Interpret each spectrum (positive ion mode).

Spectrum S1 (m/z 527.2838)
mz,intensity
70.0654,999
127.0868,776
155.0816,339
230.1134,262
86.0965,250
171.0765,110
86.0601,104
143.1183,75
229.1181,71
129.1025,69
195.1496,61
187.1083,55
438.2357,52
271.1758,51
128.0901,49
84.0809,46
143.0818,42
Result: Low-mass fragments fit 171.0765 C7H11N2O3+, 155.0816 C7H11N2O2+, 143.1183 C7H15N2O+, 129.1025 C6H13N2O+, 127.0868 C6H11N2O+, 86.0965 C5H12N+, 86.0601 C4H8NO+, 70.0654 C4H8N+. Possible markers: 86.0965 (leucine or isoleucine immonium), 70.0654 (proline immonium). No formula scored well. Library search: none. Elutes at 2.0 min.

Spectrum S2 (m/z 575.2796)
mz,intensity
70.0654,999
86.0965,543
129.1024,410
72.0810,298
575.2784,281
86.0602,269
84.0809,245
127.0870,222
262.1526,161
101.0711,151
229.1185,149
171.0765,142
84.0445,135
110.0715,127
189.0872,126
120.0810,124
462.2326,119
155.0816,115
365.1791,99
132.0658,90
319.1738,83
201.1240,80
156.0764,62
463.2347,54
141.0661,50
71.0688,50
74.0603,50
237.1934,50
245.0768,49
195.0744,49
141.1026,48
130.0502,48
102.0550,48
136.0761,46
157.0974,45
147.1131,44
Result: Ion formula probably C25H40N6NaO8+. This ion alone may not settle the call. Estimated probability 0.89. Elutes at 2.0 min.
Annotated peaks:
  m/z 70.0654 C4H8N+
  m/z 72.0810 C4H10N+
  m/z 74.0603 C3H8NO+
  m/z 84.0445 C4H6NO+
  m/z 84.0809 C5H10N+
  m/z 86.0602 C4H8NO+
  m/z 86.0965 C5H12N+
  m/z 101.0711 C4H9N2O+
  m/z 102.0550 C4H8NO2+
  m/z 110.0715 C5H8N3+
  m/z 120.0810 C8H10N+
  m/z 127.0870 C6H11N2O+
  m/z 129.1024 C6H13N2O+
  m/z 130.0502 C5H8NO3+
  m/z 132.0658 C5H10NO3+
  m/z 136.0761 C8H10NO+
  m/z 141.0661 C6H9N2O2+
  m/z 141.1026 C7H13N2O+
  m/z 147.1131 C6H15N2O2+
  m/z 155.0816 C7H11N2O2+
  m/z 156.0764 C6H10N3O2+
  m/z 157.0974 C7H13N2O2+
  m/z 171.0765 C7H11N2O3+
  m/z 189.0872 C7H13N2O4+
  m/z 195.0744 C7H12N2NaO3+
  m/z 201.1240 C9H17N2O3+
  m/z 262.1526 C12H21N3NaO2+
  m/z 462.2326 C20H33N5NaO6+
  m/z 575.2784 C25H40N6NaO8+ precursor

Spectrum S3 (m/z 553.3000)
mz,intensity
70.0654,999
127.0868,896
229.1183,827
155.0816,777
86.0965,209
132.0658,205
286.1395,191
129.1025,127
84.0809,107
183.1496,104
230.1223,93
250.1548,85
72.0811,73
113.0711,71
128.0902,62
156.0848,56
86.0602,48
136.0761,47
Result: Ion formula probably C25H41N6O8+. This ion alone may not settle the call. Estimated probability 0.77. Elutes at 2.0 min.
Annotated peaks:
  m/z 70.0654 C4H8N+
  m/z 72.0811 C4H10N+
  m/z 84.0809 C5H10N+
  m/z 86.0602 C4H8NO+
  m/z 86.0965 C5H12N+
  m/z 113.0711 C5H9N2O+
  m/z 127.0868 C6H11N2O+
  m/z 129.1025 C6H13N2O+
  m/z 132.0658 C5H10NO3+
  m/z 136.0761 C8H10NO+
  m/z 155.0816 C7H11N2O2+
  m/z 183.1496 C10H19N2O+
  m/z 229.1183 C10H17N2O4+
  m/z 250.1548 C13H20N3O2+
  m/z 286.1395 C12H20N3O5+

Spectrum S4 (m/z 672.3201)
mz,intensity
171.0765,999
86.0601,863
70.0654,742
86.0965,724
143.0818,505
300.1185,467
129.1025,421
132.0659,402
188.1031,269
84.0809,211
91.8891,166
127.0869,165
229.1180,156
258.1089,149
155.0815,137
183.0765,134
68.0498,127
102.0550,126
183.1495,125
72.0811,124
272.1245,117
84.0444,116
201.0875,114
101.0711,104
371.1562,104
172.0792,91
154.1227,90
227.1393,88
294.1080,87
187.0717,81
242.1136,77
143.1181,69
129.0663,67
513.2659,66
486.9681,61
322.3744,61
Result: Low-mass fragments fit 171.0765 C7H11N2O3+, 143.1181 C7H15N2O+, 143.0818 C6H11N2O2+, 132.0659 C5H10NO3+, 129.1025 C6H13N2O+, 129.0663 C5H9N2O2+, 127.0869 C6H11N2O+, 102.0550 C4H8NO2+, 101.0711 C4H9N2O+, 86.0965 C5H12N+, 86.0601 C4H8NO+, 84.0809 C5H10N+, 84.0444 C4H6NO+, 72.0811 C4H10N+, 70.0654 C4H8N+, 68.0498 C4H6N+. Possible markers: 86.0965 (leucine or isoleucine immonium), 84.0809 (lysine or pipecolate immonium), 70.0654 (proline immonium). No formula scored well. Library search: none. Elutes at 2.0 min.

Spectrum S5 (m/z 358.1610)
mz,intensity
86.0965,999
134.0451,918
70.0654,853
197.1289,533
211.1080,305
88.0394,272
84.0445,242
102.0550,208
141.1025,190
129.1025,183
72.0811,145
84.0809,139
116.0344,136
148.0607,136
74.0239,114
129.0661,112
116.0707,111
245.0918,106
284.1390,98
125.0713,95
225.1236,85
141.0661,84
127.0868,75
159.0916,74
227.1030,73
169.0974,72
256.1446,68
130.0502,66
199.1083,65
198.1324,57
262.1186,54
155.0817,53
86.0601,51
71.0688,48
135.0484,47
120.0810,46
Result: C15H24N3O7+; most likely C15H23N3O7 as [M+H]+. No structure assigned. Estimated probability 0.77. Elutes at 1.9 min.
Annotated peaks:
  m/z 70.0654 C4H8N+
  m/z 72.0811 C4H10N+
  m/z 74.0239 C2H4NO2+
  m/z 84.0445 C4H6NO+
  m/z 84.0809 C5H10N+
  m/z 86.0601 C4H8NO+
  m/z 86.0965 C5H12N+
  m/z 88.0394 C3H6NO2+
  m/z 102.0550 C4H8NO2+
  m/z 116.0344 C4H6NO3+
  m/z 116.0707 C5H10NO2+
  m/z 120.0810 C8H10N+
  m/z 125.0713 C6H9N2O+
  m/z 127.0868 C6H11N2O+
  m/z 129.0661 C5H9N2O2+
  m/z 129.1025 C6H13N2O+
  m/z 130.0502 C5H8NO3+
  m/z 134.0451 C4H8NO4+
  m/z 141.0661 C6H9N2O2+
  m/z 141.1025 C7H13N2O+
  m/z 148.0607 C5H10NO4+
  m/z 155.0817 C7H11N2O2+
  m/z 159.0916 C10H11N2+
  m/z 169.0974 C8H13N2O2+
  m/z 197.1289 C10H17N2O2+
  m/z 199.1083 C9H15N2O3+
  m/z 211.1080 C10H15N2O3+
  m/z 225.1236 C11H17N2O3+
  m/z 227.1030 C10H15N2O4+
  m/z 245.0918 C13H13N2O3+
  m/z 262.1186 C13H16N3O3+ (C2H8O4 lost)

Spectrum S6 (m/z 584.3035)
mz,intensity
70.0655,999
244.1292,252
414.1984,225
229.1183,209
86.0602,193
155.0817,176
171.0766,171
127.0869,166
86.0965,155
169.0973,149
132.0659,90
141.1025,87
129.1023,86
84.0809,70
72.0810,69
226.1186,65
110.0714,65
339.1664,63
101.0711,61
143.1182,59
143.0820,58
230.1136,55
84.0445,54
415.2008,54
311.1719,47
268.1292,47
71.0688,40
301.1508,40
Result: C25H42N7O9+; most likely C25H41N7O9 as [M+H]+. No structure assigned. Class: Polypeptides. Estimated probability 0.75. Elutes at 2.0 min.
Annotated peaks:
  m/z 70.0655 C4H8N+
  m/z 72.0810 C4H10N+
  m/z 84.0445 C4H6NO+
  m/z 84.0809 C5H10N+
  m/z 86.0602 C4H8NO+
  m/z 86.0965 C5H12N+
  m/z 101.0711 C4H9N2O+
  m/z 110.0714 C5H8N3+
  m/z 127.0869 C6H11N2O+
  m/z 129.1023 C6H13N2O+
  m/z 132.0659 C5H10NO3+
  m/z 141.1025 C7H13N2O+
  m/z 143.0820 C6H11N2O2+
  m/z 143.1182 C7H15N2O+
  m/z 155.0817 C7H11N2O2+
  m/z 169.0973 C8H13N2O2+
  m/z 171.0766 C7H11N2O3+
  m/z 226.1186 C10H16N3O3+
  m/z 229.1183 C10H17N2O4+
  m/z 230.1136 C9H16N3O4+
  m/z 244.1292 C10H18N3O4+
  m/z 268.1292 C12H18N3O4+
  m/z 414.1984 C17H28N5O7+

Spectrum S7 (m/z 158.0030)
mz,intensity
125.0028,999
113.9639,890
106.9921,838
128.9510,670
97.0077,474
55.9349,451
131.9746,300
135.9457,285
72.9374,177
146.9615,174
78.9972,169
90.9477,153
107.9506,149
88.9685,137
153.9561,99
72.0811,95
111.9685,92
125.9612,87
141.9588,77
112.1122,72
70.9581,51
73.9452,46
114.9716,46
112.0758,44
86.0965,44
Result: Reads as inorganic or metal-containing ion. A better scan would help confirm this. Estimated probability 0.78. Elutes at 1.9 min.

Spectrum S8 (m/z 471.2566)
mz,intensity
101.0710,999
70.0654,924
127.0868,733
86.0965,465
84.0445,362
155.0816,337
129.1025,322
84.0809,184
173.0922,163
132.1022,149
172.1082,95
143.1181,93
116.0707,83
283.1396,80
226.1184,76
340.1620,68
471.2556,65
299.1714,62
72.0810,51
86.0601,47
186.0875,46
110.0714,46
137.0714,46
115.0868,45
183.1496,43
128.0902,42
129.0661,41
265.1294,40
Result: C20H35N6O7+; most likely C20H34N6O7 as [M+H]+. No structure assigned. Class: Polypeptides. Estimated probability 0.79. Elutes at 1.9 min.
Annotated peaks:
  m/z 70.0654 C4H8N+
  m/z 72.0810 C4H10N+
  m/z 84.0445 C4H6NO+
  m/z 84.0809 C5H10N+
  m/z 86.0601 C4H8NO+
  m/z 86.0965 C5H12N+
  m/z 101.0710 C4H9N2O+
  m/z 110.0714 C5H8N3+
  m/z 115.0868 C5H11N2O+
  m/z 116.0707 C5H10NO2+
  m/z 127.0868 C6H11N2O+
  m/z 129.0661 C5H9N2O2+
  m/z 129.1025 C6H13N2O+
  m/z 132.1022 C6H14NO2+
  m/z 137.0714 C7H9N2O+
  m/z 143.1181 C7H15N2O+
  m/z 155.0816 C7H11N2O2+
  m/z 172.1082 C7H14N3O2+
  m/z 173.0922 C7H13N2O3+
  m/z 183.1496 C10H19N2O+
  m/z 186.0875 C7H12N3O3+
  m/z 226.1184 C10H16N3O3+
  m/z 283.1396 C12H19N4O4+
  m/z 299.1714 C13H23N4O4+
  m/z 340.1620 C14H22N5O5+
  m/z 471.2556 C20H35N6O7+ precursor
Ranked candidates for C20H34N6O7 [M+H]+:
  CC(NC(=O)C(CCC(N)=O)NC(=O)C1CCCN1C(=O)CN)C(=O)NC(C(=O)O)C(C)C (in silico) 12%
  none of these 88%

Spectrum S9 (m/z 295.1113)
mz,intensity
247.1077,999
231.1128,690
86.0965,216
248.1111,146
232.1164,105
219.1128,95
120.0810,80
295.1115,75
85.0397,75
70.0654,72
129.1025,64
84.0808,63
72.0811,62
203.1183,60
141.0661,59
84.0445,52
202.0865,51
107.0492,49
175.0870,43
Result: Tentatively CSCCC1NC(=O)C(Cc2ccc(O)cc2)NC1=O or a related isomer (C14H18N2O3S, [M+H]+). Estimated probability 0.51. Elutes at 2.0 min.
Annotated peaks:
  m/z 70.0654 C4H8N+
  m/z 72.0811 C4H10N+
  m/z 84.0445 C4H6NO+
  m/z 84.0808 C5H10N+
  m/z 85.0397 C3H5N2O+
  m/z 86.0965 C5H12N+
  m/z 107.0492 C7H7O+
  m/z 120.0810 C8H10N+
  m/z 129.1025 C6H13N2O+
  m/z 141.0661 C6H9N2O2+
  m/z 175.0870 C10H11N2O+
  m/z 202.0865 C12H12NO2+ (C2H7NOS lost)
  m/z 203.1183 C12H15N2O+ (C2H4O2S lost)
  m/z 219.1128 C12H15N2O2+ (C2H4OS lost)
  m/z 231.1128 C13H15N2O2+ (CH4OS lost)
  m/z 247.1077 C13H15N2O3+ (CH4S lost)
  m/z 295.1115 C14H19N2O3S+ precursor
Ranked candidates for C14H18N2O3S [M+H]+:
  CSCCC1NC(=O)C(Cc2ccc(O)cc2)NC1=O 51%
  none of these 49%

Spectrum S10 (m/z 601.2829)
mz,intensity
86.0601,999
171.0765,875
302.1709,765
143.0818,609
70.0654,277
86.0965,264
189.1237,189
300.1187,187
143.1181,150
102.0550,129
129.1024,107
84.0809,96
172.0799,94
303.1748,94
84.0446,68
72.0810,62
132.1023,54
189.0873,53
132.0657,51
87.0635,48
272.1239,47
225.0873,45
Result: Low-mass fragments fit 171.0765 C7H11N2O3+, 143.1181 C7H15N2O+, 143.0818 C6H11N2O2+, 132.1023 C6H14NO2+, 132.0657 C5H10NO3+, 129.1024 C6H13N2O+, 102.0550 C4H8NO2+, 86.0965 C5H12N+, 86.0601 C4H8NO+, 84.0809 C5H10N+, 84.0446 C4H6NO+, 72.0810 C4H10N+, 70.0654 C4H8N+. Possible markers: 86.0965 (leucine or isoleucine immonium), 70.0654 (proline immonium). No formula scored well. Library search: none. Elutes at 1.9 min.

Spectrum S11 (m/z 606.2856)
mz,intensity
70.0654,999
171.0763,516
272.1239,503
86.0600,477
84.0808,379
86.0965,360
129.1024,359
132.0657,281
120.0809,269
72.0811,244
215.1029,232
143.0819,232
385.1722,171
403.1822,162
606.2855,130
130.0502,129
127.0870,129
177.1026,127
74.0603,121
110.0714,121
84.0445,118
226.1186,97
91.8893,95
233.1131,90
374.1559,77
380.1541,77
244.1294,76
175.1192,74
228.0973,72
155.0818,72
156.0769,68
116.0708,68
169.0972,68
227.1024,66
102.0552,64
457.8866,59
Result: C25H41N7NaO9+; most likely C25H41N7O9 as [M+Na]+. No structure assigned. This ion alone may not settle the call. Estimated probability 0.71. Elutes at 2.0 min.
Annotated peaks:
  m/z 70.0654 C4H8N+
  m/z 72.0811 C4H10N+
  m/z 74.0603 C3H8NO+
  m/z 84.0445 C4H6NO+
  m/z 84.0808 C5H10N+
  m/z 86.0600 C4H8NO+
  m/z 86.0965 C5H12N+
  m/z 102.0552 C4H8NO2+
  m/z 110.0714 C5H8N3+
  m/z 116.0708 C5H10NO2+
  m/z 120.0809 C8H10N+
  m/z 127.0870 C6H11N2O+
  m/z 129.1024 C6H13N2O+
  m/z 130.0502 C5H8NO3+
  m/z 132.0657 C5H10NO3+
  m/z 143.0819 C6H11N2O2+
  m/z 155.0818 C7H11N2O2+
  m/z 156.0769 C6H10N3O2+
  m/z 169.0972 C8H13N2O2+
  m/z 171.0763 C7H11N2O3+
  m/z 175.1192 C6H15N4O2+
  m/z 177.1026 C10H13N2O+
  m/z 226.1186 C10H16N3O3+
  m/z 606.2855 C25H41N7NaO9+ precursor

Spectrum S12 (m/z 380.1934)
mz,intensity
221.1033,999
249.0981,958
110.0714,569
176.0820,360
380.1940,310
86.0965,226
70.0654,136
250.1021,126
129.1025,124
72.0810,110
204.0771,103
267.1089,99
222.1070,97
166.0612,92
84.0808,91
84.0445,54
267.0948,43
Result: C17H26N5O5+; most likely C17H25N5O5 as [M+H]+. No structure assigned. Estimated probability 0.71. Elutes at 1.9 min.
Annotated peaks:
  m/z 70.0654 C4H8N+
  m/z 72.0810 C4H10N+
  m/z 84.0445 C4H6NO+
  m/z 84.0808 C5H10N+
  m/z 86.0965 C5H12N+
  m/z 110.0714 C5H8N3+
  m/z 129.1025 C6H13N2O+
  m/z 166.0612 C7H8N3O2+
  m/z 176.0820 C9H10N3O+
  m/z 204.0771 C10H10N3O2+
  m/z 221.1033 C10H13N4O2+
  m/z 249.0981 C11H13N4O3+
  m/z 267.1089 C11H15N4O4+
  m/z 380.1940 C17H26N5O5+ precursor

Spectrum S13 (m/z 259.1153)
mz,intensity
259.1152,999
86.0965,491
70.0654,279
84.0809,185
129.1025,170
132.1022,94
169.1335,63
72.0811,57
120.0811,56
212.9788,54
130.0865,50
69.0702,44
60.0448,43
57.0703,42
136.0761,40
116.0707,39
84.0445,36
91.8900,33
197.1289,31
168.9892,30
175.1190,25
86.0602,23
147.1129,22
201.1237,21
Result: Low-mass fragments fit 136.0761 C8H10NO+, 130.0865 C6H12NO2+, 129.1025 C6H13N2O+, 120.0811 C8H10N+, 116.0707 C5H10NO2+, 86.0965 C5H12N+, 84.0809 C5H10N+, 84.0445 C4H6NO+, 72.0811 C4H10N+, 70.0654 C4H8N+, 69.0702 C5H9+, 60.0448 C2H6NO+, 57.0703 C4H9+. Possible markers: 86.0965 (leucine or isoleucine immonium), 84.0809 (lysine or pipecolate immonium), 70.0654 (proline immonium). Formula candidates: C8H15N6O4+ (score 0.16, explains 81%). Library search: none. Elutes at 2.0 min.

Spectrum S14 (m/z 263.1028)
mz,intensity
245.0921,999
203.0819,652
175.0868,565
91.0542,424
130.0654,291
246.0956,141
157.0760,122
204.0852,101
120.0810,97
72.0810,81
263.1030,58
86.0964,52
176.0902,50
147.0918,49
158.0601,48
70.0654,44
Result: Tentatively O=C(O)CC1NC(=O)C(Cc2ccccc2)NC1=O or a related isomer (C13H14N2O4, [M+H]+). Class: Carboxylic acids and derivatives. Estimated probability 0.65. Elutes at 2.0 min.
Annotated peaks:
  m/z 70.0654 C4H8N+
  m/z 72.0810 C4H10N+
  m/z 91.0542 C7H7+
  m/z 120.0810 C8H10N+
  m/z 130.0654 C9H8N+
  m/z 147.0918 C9H11N2+
  m/z 157.0760 C10H9N2+
  m/z 158.0601 C10H8NO+
  m/z 175.0868 C10H11N2O+ (C3H4O3 lost)
  m/z 203.0819 C11H11N2O2+ (C2H4O2 lost)
  m/z 245.0921 C13H13N2O3+ (H2O lost)
  m/z 263.1030 C13H15N2O4+ precursor
Ranked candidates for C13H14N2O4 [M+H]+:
  O=C(O)CC1NC(=O)C(Cc2ccccc2)NC1=O 65%
  6-amino-3-benzyl-1,4-oxazocane-2,5,8-trione, NC1CC(=O)OC(=O)C(Cc2ccccc2)NC1=O 6%
  none of these 29%

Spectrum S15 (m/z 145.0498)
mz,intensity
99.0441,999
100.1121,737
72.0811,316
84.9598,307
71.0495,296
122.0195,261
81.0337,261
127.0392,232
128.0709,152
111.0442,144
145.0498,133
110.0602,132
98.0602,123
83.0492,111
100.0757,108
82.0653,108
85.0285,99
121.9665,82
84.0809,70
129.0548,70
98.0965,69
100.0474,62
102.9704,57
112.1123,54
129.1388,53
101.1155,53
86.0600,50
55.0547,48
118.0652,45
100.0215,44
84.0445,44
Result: Composition C6H9O4+; not identified further. Elutes at 1.9 min.

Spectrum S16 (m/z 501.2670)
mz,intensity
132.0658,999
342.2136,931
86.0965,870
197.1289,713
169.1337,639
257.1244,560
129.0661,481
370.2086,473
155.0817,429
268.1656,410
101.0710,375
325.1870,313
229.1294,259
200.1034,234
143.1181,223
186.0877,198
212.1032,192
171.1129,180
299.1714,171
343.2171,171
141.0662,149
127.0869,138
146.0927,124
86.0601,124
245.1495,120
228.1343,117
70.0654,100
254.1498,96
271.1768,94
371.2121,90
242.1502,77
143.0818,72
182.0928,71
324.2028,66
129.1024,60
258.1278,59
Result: C21H37N6O8+; most likely C21H36N6O8 as [M+H]+. No structure assigned. Estimated probability 0.81. Elutes at 1.9 min.
Annotated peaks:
  m/z 70.0654 C4H8N+
  m/z 86.0601 C4H8NO+
  m/z 86.0965 C5H12N+
  m/z 101.0710 C4H9N2O+
  m/z 127.0869 C6H11N2O+
  m/z 129.0661 C5H9N2O2+
  m/z 129.1024 C6H13N2O+
  m/z 132.0658 C5H10NO3+
  m/z 141.0662 C6H9N2O2+
  m/z 143.0818 C6H11N2O2+
  m/z 143.1181 C7H15N2O+
  m/z 146.0927 C5H12N3O2+
  m/z 155.0817 C7H11N2O2+
  m/z 169.1337 C9H17N2O+
  m/z 171.1129 C8H15N2O2+
  m/z 182.0928 C8H12N3O2+
  m/z 186.0877 C7H12N3O3+
  m/z 197.1289 C10H17N2O2+
  m/z 200.1034 C8H14N3O3+
  m/z 212.1032 C9H14N3O3+
  m/z 228.1343 C10H18N3O3+
  m/z 229.1294 C9H17N4O3+
  m/z 242.1502 C11H20N3O3+
  m/z 245.1495 C11H21N2O4+
  m/z 254.1498 C12H20N3O3+
  m/z 268.1656 C13H22N3O3+
  m/z 271.1768 C12H23N4O3+
  m/z 370.2086 C16H28N5O5+

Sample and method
Species: Clostridium sporogenes
Mass spectrometer: Q Exactive
Preparation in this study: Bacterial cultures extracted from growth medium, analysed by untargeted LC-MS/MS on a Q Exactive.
Treatment: bile acids added
Strain: G000007625 | Clostridium sporogenes ATCC 15579
Material: bacterial culture
Time: 72 h
Title: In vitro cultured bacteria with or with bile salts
Keywords: Bile acids, Mono-culture
